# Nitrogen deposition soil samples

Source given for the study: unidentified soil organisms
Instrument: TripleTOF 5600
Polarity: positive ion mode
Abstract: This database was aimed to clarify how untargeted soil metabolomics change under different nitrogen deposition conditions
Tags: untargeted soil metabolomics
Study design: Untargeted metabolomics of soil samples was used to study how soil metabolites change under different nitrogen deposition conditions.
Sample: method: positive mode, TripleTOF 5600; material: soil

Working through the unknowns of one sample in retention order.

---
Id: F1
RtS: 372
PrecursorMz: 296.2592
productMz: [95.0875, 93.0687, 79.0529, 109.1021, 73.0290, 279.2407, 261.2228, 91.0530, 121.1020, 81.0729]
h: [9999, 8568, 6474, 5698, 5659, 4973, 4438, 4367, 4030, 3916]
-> Composition C18H34NO2+; not identified further. Confidence 1.00.
Assigned peaks: m/z 73.0290 C3H5O2+; m/z 79.0529 C6H7+; m/z 91.0530 C7H7+; m/z 93.0687 C7H9+; m/z 109.1021 C8H13+; m/z 121.1020 C9H13+; m/z 261.2228 C18H29O+ (loss of H2O + NH3)

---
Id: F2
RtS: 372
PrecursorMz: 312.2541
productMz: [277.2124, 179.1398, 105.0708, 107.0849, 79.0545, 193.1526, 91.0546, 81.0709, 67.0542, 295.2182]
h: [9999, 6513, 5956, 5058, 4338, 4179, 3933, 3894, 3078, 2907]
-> Composition C18H34NO3+; not identified further. This scan alone may not settle the call. Confidence 0.93.
Assigned peaks: m/z 67.0542 C5H7+; m/z 79.0545 C6H7+; m/z 81.0709 C6H9+; m/z 91.0546 C7H7+; m/z 105.0708 C8H9+; m/z 107.0849 C8H11+

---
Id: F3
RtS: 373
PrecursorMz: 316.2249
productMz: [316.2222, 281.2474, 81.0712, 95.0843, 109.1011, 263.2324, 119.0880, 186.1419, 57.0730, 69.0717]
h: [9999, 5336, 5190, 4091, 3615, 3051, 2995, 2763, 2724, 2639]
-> Composition C18H31NNaO2+; not identified further. This ion alone may not settle the call.
